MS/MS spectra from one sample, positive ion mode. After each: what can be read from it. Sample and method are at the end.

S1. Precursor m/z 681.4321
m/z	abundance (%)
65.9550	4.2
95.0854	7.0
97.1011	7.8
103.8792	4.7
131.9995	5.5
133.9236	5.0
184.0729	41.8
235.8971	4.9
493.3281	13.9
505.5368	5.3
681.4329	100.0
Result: Low-mass fragments fit 97.1011 C7H13+, 95.0854 C7H11+. Ranked ion formulas (unconfirmed): C36H61N2O10+ 0.17. Elutes at 7.3 min.

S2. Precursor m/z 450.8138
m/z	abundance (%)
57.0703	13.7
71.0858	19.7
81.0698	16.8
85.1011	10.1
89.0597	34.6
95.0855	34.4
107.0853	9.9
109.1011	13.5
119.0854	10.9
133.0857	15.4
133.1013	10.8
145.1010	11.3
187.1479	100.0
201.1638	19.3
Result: Low-mass fragments fit 145.1010 C11H13+, 133.1013 C10H13+, 133.0857 C6H13O3+, 119.0854 C9H11+, 109.1011 C8H13+, 107.0853 C8H11+, 95.0855 C7H11+, 89.0597 C4H9O2+, 85.1011 C6H13+, 81.0698 C6H9+, 71.0858 C5H11+, 57.0703 C4H9+. Often a marker: 133.0857 (polyethylene glycol unit), 89.0597 (polyethylene glycol unit); isomers are possible. Elutes at 7.2 min.

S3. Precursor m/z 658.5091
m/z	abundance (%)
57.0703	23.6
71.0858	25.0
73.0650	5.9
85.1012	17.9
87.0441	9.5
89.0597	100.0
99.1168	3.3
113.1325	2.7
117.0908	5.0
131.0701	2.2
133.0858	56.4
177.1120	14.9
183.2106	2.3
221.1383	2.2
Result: [M+NH4]+ of C33H68O11; a weak lead is C13-Alcohol-10-ethoxylate, CCCCCCCCCCCCCOCCOCCOCCOCCOCCOCCOCCOCCOCCOCCO or something close to it. Class: Organooxygen compounds. Estimated probability 0.53. Elutes at 7.3 min.
Structure candidates for C33H68O11 [M+NH4]+, most likely first: C13-Alcohol-10-ethoxylate, CCCCCCCCCCCCCOCCOCCOCCOCCOCCOCCOCCOCCOCCOCCO: 0.38; CC(C)CCCCCCCCCCOCCOCCOCCOCCOCCOCCOCCOCCOCCOCCO: 0.04; none of these: 0.58
Assigned peaks: m/z 57.0703 C4H9+; m/z 71.0858 C5H11+; m/z 73.0650 C4H9O+; m/z 85.1012 C6H13+; m/z 87.0441 C4H7O2+; m/z 89.0597 C4H9O2+; m/z 117.0908 C6H13O2+; m/z 133.0858 C6H13O3+; m/z 177.1120 C8H17O4+

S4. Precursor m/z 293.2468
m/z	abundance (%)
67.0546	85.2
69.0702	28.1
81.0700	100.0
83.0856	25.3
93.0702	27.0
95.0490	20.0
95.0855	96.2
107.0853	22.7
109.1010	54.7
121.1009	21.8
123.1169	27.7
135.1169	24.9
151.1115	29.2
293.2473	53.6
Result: A weak lead: FA 18:3 methyl ester, C19H32O2, [M+H]+. Estimated probability 0.57. Elutes at 7.2 min.
Assigned peaks: m/z 67.0546 C5H7+; m/z 69.0702 C5H9+; m/z 81.0700 C6H9+; m/z 83.0856 C6H11+; m/z 93.0702 C7H9+; m/z 95.0490 C6H7O+; m/z 95.0855 C7H11+; m/z 107.0853 C8H11+; m/z 109.1010 C8H13+; m/z 121.1009 C9H13+; m/z 123.1169 C9H15+; m/z 135.1169 C10H15+; m/z 151.1115 C10H15O+; m/z 293.2473 C19H33O2+ (precursor)

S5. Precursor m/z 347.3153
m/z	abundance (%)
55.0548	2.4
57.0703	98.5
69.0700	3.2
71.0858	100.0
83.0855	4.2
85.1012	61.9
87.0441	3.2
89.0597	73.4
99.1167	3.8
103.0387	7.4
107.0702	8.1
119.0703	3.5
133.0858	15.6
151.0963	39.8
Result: Likely 2-[2-(2-tetradecoxyethoxy)ethoxy]ethanol, CCCCCCCCCCCCCCOCCOCCOCCO or a close isomer (C20H42O4, [M+H]+). Class: Organooxygen compounds. Estimated probability 0.70. Elutes at 7.4 min.
Structure candidates for C20H42O4 [M+H]+, most likely first: 2-[2-(2-tetradecoxyethoxy)ethoxy]ethanol, CCCCCCCCCCCCCCOCCOCCOCCO: 0.70; none of these: 0.30
Assigned peaks: m/z 57.0703 C4H9+; m/z 71.0858 C5H11+; m/z 83.0855 C6H11+; m/z 85.1012 C6H13+; m/z 103.0387 C4H7O3+; m/z 107.0702 C4H11O3+; m/z 151.0963 C6H15O4+

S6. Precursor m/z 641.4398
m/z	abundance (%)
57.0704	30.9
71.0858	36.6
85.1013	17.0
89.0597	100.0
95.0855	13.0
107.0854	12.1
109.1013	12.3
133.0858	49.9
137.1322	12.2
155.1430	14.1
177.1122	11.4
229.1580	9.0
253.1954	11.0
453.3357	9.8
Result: Tentative composition C39H61O7+. This spectrum alone may not be enough to confirm it. Estimated probability 0.64. Elutes at 7.3 min.
Assigned peaks: m/z 57.0704 C4H9+; m/z 71.0858 C5H11+; m/z 85.1013 C6H13+; m/z 95.0855 C7H11+; m/z 107.0854 C8H11+; m/z 109.1013 C8H13+; m/z 137.1322 C10H17+; m/z 155.1430 C10H19O+; m/z 229.1580 C16H21O+; m/z 253.1954 C19H25+; m/z 453.3357 C30H45O3+

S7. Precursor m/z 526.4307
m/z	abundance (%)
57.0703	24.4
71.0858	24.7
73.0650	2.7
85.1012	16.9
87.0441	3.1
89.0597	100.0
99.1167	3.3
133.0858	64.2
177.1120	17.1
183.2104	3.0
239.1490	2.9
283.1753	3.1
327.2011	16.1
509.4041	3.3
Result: [M+NH4]+ of C27H56O8; a weak lead is CCCCCCCCCCCCCOCCOCCOCCOCCOCCOCCOCCO or something close to it. Class: Organooxygen compounds. Estimated probability 0.70. Elutes at 7.3 min.
Structure candidates for C27H56O8 [M+NH4]+, most likely first: CCCCCCCCCCCCCOCCOCCOCCOCCOCCOCCOCCO: 0.70; CC(C)CCCCCCCCCCOCCOCCOCCOCCOCCOCCOCCO: 0.04; none of these: 0.26
Assigned peaks: m/z 57.0703 C4H9+; m/z 71.0858 C5H11+; m/z 85.1012 C6H13+; m/z 327.2011 C14H31O8+

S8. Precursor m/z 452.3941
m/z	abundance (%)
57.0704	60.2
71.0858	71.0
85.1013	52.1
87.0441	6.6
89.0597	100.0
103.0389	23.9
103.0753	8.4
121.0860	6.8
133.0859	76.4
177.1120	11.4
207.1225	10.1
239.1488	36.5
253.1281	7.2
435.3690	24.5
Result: [M+NH4]+ of C24H50O6; a weak lead is CCCCCCCCCCCCCCOCCOCCOCCOCCOCCO or something close to it. Class: Organooxygen compounds. Estimated probability 0.54. Elutes at 7.3 min.
Structure candidates for C24H50O6 [M+NH4]+, most likely first: CCCCCCCCCCCCCCOCCOCCOCCOCCOCCO: 0.54; none of these: 0.46
Assigned peaks: m/z 57.0704 C4H9+; m/z 71.0858 C5H11+; m/z 85.1013 C6H13+; m/z 87.0441 C4H7O2+; m/z 103.0389 C4H7O3+; m/z 103.0753 C5H11O2+; m/z 121.0860 C5H13O3+; m/z 207.1225 C9H19O5+; m/z 239.1488 C10H23O6+; m/z 435.3690 C24H51O6+

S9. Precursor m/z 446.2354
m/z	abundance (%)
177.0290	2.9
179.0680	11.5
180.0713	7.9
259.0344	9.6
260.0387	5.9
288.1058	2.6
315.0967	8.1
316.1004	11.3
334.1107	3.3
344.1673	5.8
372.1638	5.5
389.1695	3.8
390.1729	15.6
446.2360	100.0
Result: Composition C20H39NaO7P+; not identified further. What was isolated is the M+1 isotope of that ion. Elutes at 7.3 min.

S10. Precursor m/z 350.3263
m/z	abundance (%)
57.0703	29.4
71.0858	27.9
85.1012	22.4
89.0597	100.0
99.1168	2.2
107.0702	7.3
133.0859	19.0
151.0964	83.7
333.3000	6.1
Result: [M+NH4]+ of C19H40O4; a weak lead is 2-[2-(2-tridecoxyethoxy)ethoxy]ethanol, CCCCCCCCCCCCCOCCOCCOCCO or something close to it. Class: Organooxygen compounds. Estimated probability 0.59. Elutes at 7.5 min.
Structure candidates for C19H40O4 [M+NH4]+, most likely first: 2-[2-(2-tridecoxyethoxy)ethoxy]ethanol, CCCCCCCCCCCCCOCCOCCOCCO: 0.59; 2-[2-[2-(11-methyldodecoxy)ethoxy]ethoxy]ethanol, CC(C)CCCCCCCCCCOCCOCCOCCO: 0.07; none of these: 0.34
Assigned peaks: m/z 57.0703 C4H9+; m/z 71.0858 C5H11+; m/z 85.1012 C6H13+; m/z 107.0702 C4H11O3+; m/z 151.0964 C6H15O4+; m/z 333.3000 C19H41O4+

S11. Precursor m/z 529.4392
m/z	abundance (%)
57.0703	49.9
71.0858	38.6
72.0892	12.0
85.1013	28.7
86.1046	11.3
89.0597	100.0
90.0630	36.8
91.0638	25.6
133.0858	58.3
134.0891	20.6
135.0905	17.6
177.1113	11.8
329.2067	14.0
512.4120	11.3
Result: Neutral losses: NH3 to 512.4120. Low-mass fragments fit 133.0858 C6H13O3+, 89.0597 C4H9O2+, 85.1013 C6H13+, 71.0858 C5H11+, 57.0703 C4H9+. Often a marker: 133.0858 (polyethylene glycol unit), 89.0597 (polyethylene glycol unit); isomers are possible. Elutes at 7.2 min.

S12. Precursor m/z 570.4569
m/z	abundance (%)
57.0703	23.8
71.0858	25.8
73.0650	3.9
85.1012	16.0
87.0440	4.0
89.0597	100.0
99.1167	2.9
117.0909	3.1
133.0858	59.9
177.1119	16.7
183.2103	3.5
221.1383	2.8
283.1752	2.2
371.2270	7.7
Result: [M+NH4]+ of C29H60O9; a weak lead is CCCCCCCCCCCCCOCCOCCOCCOCCOCCOCCOCCOCCO or something close to it. Class: Organooxygen compounds. Estimated probability 0.52. Elutes at 7.3 min.
Structure candidates for C29H60O9 [M+NH4]+, most likely first: CCCCCCCCCCCCCOCCOCCOCCOCCOCCOCCOCCOCCO: 0.41; CC(C)CCCCCCCCCCOCCOCCOCCOCCOCCOCCOCCOCCO: 0.10; none of these: 0.49
Assigned peaks: m/z 57.0703 C4H9+; m/z 71.0858 C5H11+; m/z 85.1012 C6H13+; m/z 89.0597 C4H9O2+; m/z 133.0858 C6H13O3+; m/z 177.1119 C8H17O4+; m/z 371.2270 C16H35O9+

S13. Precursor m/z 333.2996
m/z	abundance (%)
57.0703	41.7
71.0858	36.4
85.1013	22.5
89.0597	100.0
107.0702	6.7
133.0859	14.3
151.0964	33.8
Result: [M+H]+ of C19H40O4; a weak lead is 2-[2-(2-tridecoxyethoxy)ethoxy]ethanol, CCCCCCCCCCCCCOCCOCCOCCO or something close to it. Class: Organooxygen compounds. Estimated probability 0.65. Elutes at 7.4 min.
Structure candidates for C19H40O4 [M+H]+, most likely first: 2-[2-(2-tridecoxyethoxy)ethoxy]ethanol, CCCCCCCCCCCCCOCCOCCOCCO: 0.65; 2-[2-[2-(11-methyldodecoxy)ethoxy]ethoxy]ethanol, CC(C)CCCCCCCCCCOCCOCCOCCO: 0.04; none of these: 0.31
Assigned peaks: m/z 57.0703 C4H9+; m/z 71.0858 C5H11+; m/z 85.1013 C6H13+; m/z 107.0702 C4H11O3+; m/z 151.0964 C6H15O4+

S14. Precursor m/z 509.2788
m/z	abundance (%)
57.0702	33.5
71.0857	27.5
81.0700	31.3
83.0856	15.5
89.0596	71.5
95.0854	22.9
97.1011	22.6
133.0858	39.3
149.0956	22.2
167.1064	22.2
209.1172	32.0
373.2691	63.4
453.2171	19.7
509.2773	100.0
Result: Tentative composition C29H43NaO4P+. Another ion of the same compound would help confirm this. Elutes at 7.6 min.

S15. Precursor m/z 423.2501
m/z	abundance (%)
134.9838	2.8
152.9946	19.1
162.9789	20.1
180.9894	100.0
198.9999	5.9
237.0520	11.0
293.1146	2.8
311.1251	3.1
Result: [M+H]+ of C20H39O7P; best candidate, uncertain: dibutyl 2-dibutoxyphosphorylbutanedioate, CCCCOC(=O)CC(C(=O)OCCCC)P(=O)(OCCCC)OCCCC. Class: Organic phosphonic acids and derivatives. Estimated probability 0.63. Elutes at 7.3 min.
Structure candidates for C20H39O7P [M+H]+, most likely first: dibutyl 2-dibutoxyphosphorylbutanedioate, CCCCOC(=O)CC(C(=O)OCCCC)P(=O)(OCCCC)OCCCC: 0.63; none of these: 0.37
Assigned peaks: m/z 152.9946 C3H6O5P+; m/z 162.9789 C4H4O5P+; m/z 180.9894 C4H6O6P+; m/z 198.9999 C4H8O7P+; m/z 237.0520 C8H14O6P+

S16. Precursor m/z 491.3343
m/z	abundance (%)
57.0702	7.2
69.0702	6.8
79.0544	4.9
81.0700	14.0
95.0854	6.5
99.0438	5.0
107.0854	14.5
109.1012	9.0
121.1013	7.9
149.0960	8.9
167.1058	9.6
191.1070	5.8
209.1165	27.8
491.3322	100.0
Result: Low-mass fragments fit 149.0960 C10H13O+, 121.1013 C9H13+, 109.1012 C8H13+, 107.0854 C8H11+, 99.0438 C5H7O2+, 95.0854 C7H11+, 81.0700 C6H9+, 79.0544 C6H7+, 69.0702 C5H9+, 57.0702 C4H9+. Ranked ion formulas (unconfirmed): C27H48NaO6+ 0.20. Elutes at 7.5 min.

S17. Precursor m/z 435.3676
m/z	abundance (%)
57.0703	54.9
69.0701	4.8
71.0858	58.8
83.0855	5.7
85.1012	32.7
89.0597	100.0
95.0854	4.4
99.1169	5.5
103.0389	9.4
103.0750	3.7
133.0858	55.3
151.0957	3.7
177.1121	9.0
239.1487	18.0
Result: [M+H]+ of C24H50O6; a weak lead is CCCCCCCCCCCCCCOCCOCCOCCOCCOCCO or something close to it. Class: Organooxygen compounds. Estimated probability 0.53. Elutes at 7.4 min.
Structure candidates for C24H50O6 [M+H]+, most likely first: CCCCCCCCCCCCCCOCCOCCOCCOCCOCCO: 0.53; none of these: 0.47
Assigned peaks: m/z 57.0703 C4H9+; m/z 69.0701 C5H9+; m/z 71.0858 C5H11+; m/z 83.0855 C6H11+; m/z 85.1012 C6H13+; m/z 95.0854 C7H11+; m/z 99.1169 C7H15+; m/z 103.0389 C4H7O3+; m/z 239.1487 C10H23O6+

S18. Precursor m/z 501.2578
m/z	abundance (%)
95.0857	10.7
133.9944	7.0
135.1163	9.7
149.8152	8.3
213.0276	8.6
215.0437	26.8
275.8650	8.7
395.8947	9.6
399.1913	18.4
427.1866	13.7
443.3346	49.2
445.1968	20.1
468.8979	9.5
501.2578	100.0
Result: Low-mass fragments fit 135.1163 C10H15+, 95.0857 C7H11+. Elutes at 7.2 min.

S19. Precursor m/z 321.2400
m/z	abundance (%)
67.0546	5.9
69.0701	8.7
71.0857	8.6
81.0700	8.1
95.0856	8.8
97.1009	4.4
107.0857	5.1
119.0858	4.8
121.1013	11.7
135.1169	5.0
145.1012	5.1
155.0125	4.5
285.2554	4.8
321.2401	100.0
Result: Tentative composition C18H34NaO3+. This spectrum alone may not be enough to confirm it. Estimated probability 0.65. Elutes at 7.5 min.
Structure candidates for C18H34O3 [M+Na]+, most likely first: FA 18:1+1O, CCCCCCCCC1OC1CCCCCCCC(=O)O: 0.15; none of these: 0.85
Assigned peaks: m/z 67.0546 C5H7+; m/z 69.0701 C5H9+; m/z 71.0857 C5H11+; m/z 81.0700 C6H9+; m/z 95.0856 C7H11+; m/z 97.1009 C7H13+; m/z 107.0857 C8H11+; m/z 119.0858 C9H11+; m/z 121.1013 C9H13+; m/z 135.1169 C10H15+; m/z 145.1012 C11H13+; m/z 321.2401 C18H34NaO3+ (precursor)

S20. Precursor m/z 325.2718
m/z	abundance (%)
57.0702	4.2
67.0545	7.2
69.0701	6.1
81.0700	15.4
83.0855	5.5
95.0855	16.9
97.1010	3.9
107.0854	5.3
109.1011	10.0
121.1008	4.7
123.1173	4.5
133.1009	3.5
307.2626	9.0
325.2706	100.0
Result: Low-mass fragments fit 123.1173 C9H15+, 121.1008 C9H13+, 109.1011 C8H13+, 107.0854 C8H11+, 97.1010 C7H13+, 95.0855 C7H11+, 83.0855 C6H11+, 81.0700 C6H9+, 69.0701 C5H9+, 67.0545 C5H7+, 57.0702 C4H9+. Elutes at 7.5 min.

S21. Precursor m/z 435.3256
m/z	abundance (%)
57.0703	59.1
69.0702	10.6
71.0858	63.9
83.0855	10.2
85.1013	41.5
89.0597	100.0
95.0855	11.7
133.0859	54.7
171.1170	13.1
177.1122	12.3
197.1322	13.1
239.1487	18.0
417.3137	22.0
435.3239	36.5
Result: Tentative composition C30H43O2+. A better scan would help confirm this. Estimated probability 0.83. Elutes at 7.4 min.
Assigned peaks: m/z 57.0703 C4H9+; m/z 69.0702 C5H9+; m/z 71.0858 C5H11+; m/z 83.0855 C6H11+; m/z 85.1013 C6H13+; m/z 95.0855 C7H11+; m/z 171.1170 C13H15+; m/z 197.1322 C15H17+; m/z 417.3137 C30H41O+; m/z 435.3239 C30H43O2+ (precursor)

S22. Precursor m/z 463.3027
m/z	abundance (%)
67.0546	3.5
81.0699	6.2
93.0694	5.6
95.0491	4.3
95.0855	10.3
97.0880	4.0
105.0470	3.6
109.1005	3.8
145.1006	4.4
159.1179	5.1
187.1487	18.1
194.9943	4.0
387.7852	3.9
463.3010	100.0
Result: Tentative composition C25H44NaO6+. Another ion of the same compound would help confirm this. Estimated probability 0.76. Elutes at 7.5 min.
Assigned peaks: m/z 67.0546 C5H7+; m/z 81.0699 C6H9+; m/z 93.0694 C7H9+; m/z 95.0491 C6H7O+; m/z 95.0855 C7H11+; m/z 109.1005 C8H13+; m/z 145.1006 C11H13+; m/z 187.1487 C14H19+; m/z 463.3010 C25H44NaO6+ (precursor)

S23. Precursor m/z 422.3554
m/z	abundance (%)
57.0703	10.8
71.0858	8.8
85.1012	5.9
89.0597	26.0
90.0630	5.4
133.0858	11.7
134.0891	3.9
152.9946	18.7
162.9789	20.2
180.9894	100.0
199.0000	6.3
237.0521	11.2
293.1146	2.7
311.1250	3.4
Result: Tentative composition C23H49O6+. What was isolated is the M+1 isotope of that ion. Elutes at 7.3 min.

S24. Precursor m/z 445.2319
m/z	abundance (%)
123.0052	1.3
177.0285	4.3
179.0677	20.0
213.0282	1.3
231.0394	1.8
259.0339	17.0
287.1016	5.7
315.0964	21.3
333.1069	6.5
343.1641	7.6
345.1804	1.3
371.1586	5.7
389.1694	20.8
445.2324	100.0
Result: [M+Na]+ of C20H39O7P; best candidate, uncertain: dibutyl 2-dibutoxyphosphorylbutanedioate, CCCCOC(=O)CC(C(=O)OCCCC)P(=O)(OCCCC)OCCCC. Class: Organic phosphonic acids and derivatives. Estimated probability 0.54. Elutes at 7.3 min.
Structure candidates for C20H39O7P [M+Na]+, most likely first: dibutyl 2-dibutoxyphosphorylbutanedioate, CCCCOC(=O)CC(C(=O)OCCCC)P(=O)(OCCCC)OCCCC: 0.54; CC(C)COC(=O)CC(C(=O)OCC(C)C)P(=O)(OCC(C)C)OCC(C)C (in silico): 0.06; none of these: 0.40
Assigned peaks: m/z 123.0052 C4H4NaO3+; m/z 177.0285 C4H11NaO4P+; m/z 179.0677 C8H12NaO3+; m/z 213.0282 C7H11NaO4P+; m/z 231.0394 C7H13NaO5P+; m/z 259.0339 C8H13NaO6P+; m/z 287.1016 C11H21NaO5P+; m/z 315.0964 C12H21NaO6P+; m/z 333.1069 C12H23NaO7P+; m/z 343.1641 C15H29NaO5P+; m/z 345.1804 C15H31NaO5P+; m/z 371.1586 C16H29NaO6P+; m/z 389.1694 C16H31NaO7P+; m/z 445.2324 C20H39NaO7P+ (precursor)

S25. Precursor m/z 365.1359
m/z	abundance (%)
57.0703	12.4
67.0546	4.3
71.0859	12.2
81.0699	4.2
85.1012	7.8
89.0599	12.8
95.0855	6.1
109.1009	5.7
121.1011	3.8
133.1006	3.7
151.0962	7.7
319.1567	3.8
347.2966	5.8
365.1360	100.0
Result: Tentative composition C20H22NaO5+. Estimated probability 0.70. Elutes at 7.5 min.
Assigned peaks: m/z 57.0703 C4H9+; m/z 67.0546 C5H7+; m/z 71.0859 C5H11+; m/z 81.0699 C6H9+; m/z 85.1012 C6H13+; m/z 95.0855 C7H11+; m/z 109.1009 C8H13+; m/z 121.1011 C9H13+; m/z 133.1006 C10H13+; m/z 151.0962 C6H15O4+; m/z 365.1360 C20H22NaO5+ (precursor)

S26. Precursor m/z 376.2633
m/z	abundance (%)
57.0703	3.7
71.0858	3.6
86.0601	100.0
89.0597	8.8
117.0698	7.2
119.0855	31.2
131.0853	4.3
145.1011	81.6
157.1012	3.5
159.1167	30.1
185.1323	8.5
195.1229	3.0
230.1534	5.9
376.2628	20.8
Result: Tentative composition C26H34NO+. Estimated probability 0.58. Elutes at 7.4 min.
Assigned peaks: m/z 86.0601 C4H8NO+; m/z 117.0698 C9H9+; m/z 119.0855 C9H11+; m/z 131.0853 C10H11+; m/z 145.1011 C11H13+; m/z 159.1167 C12H15+; m/z 185.1323 C14H17+; m/z 230.1534 C15H20NO+; m/z 376.2628 C26H34NO+ (precursor)

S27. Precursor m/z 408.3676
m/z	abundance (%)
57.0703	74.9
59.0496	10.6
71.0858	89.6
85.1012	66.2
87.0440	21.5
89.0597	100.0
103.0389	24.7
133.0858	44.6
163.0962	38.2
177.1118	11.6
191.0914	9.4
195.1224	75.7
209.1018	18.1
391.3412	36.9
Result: [M+NH4]+ of C22H46O5; a weak lead is 2-[2-[2-(2-tetradecoxyethoxy)ethoxy]ethoxy]ethanol, CCCCCCCCCCCCCCOCCOCCOCCOCCO or something close to it. Class: Organooxygen compounds. Estimated probability 0.52. Elutes at 7.4 min.
Structure candidates for C22H46O5 [M+NH4]+, most likely first: 2-[2-[2-(2-tetradecoxyethoxy)ethoxy]ethoxy]ethanol, CCCCCCCCCCCCCCOCCOCCOCCOCCO: 0.20; none of these: 0.80
Assigned peaks: m/z 57.0703 C4H9+; m/z 59.0496 C3H7O+; m/z 71.0858 C5H11+; m/z 85.1012 C6H13+; m/z 87.0440 C4H7O2+; m/z 103.0389 C4H7O3+; m/z 163.0962 C7H15O4+; m/z 195.1224 C8H19O5+; m/z 391.3412 C22H47O5+

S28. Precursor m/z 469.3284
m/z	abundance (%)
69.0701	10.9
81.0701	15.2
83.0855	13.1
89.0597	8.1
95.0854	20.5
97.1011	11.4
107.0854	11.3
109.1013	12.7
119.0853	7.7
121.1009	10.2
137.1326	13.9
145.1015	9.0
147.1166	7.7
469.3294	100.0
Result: Tentative composition C28H46NaO4+. Estimated probability 0.59. Elutes at 7.5 min.
Assigned peaks: m/z 69.0701 C5H9+; m/z 81.0701 C6H9+; m/z 83.0855 C6H11+; m/z 95.0854 C7H11+; m/z 97.1011 C7H13+; m/z 107.0854 C8H11+; m/z 109.1013 C8H13+; m/z 119.0853 C9H11+; m/z 121.1009 C9H13+; m/z 137.1326 C10H17+; m/z 145.1015 C11H13+; m/z 147.1166 C11H15+; m/z 469.3294 C28H46NaO4+ (precursor)

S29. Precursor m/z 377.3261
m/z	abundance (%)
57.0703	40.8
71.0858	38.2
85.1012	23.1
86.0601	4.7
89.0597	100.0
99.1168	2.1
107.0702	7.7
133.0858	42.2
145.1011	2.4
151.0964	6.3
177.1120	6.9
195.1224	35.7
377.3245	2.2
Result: [M+H]+ of C21H44O5; a weak lead is 2-[2-[2-(2-tridecoxyethoxy)ethoxy]ethoxy]ethanol, CCCCCCCCCCCCCOCCOCCOCCOCCO or something close to it. Class: Organooxygen compounds. Estimated probability 0.58. Elutes at 7.4 min.
Structure candidates for C21H44O5 [M+H]+, most likely first: 2-[2-[2-(2-tridecoxyethoxy)ethoxy]ethoxy]ethanol, CCCCCCCCCCCCCOCCOCCOCCOCCO: 0.58; none of these: 0.42
Assigned peaks: m/z 57.0703 C4H9+; m/z 71.0858 C5H11+; m/z 85.1012 C6H13+; m/z 107.0702 C4H11O3+; m/z 151.0964 C6H15O4+; m/z 195.1224 C8H19O5+; m/z 377.3245 C21H45O5+ (precursor)

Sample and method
Source given for the study: environmental samples
Acquired on: Q Exactive
Study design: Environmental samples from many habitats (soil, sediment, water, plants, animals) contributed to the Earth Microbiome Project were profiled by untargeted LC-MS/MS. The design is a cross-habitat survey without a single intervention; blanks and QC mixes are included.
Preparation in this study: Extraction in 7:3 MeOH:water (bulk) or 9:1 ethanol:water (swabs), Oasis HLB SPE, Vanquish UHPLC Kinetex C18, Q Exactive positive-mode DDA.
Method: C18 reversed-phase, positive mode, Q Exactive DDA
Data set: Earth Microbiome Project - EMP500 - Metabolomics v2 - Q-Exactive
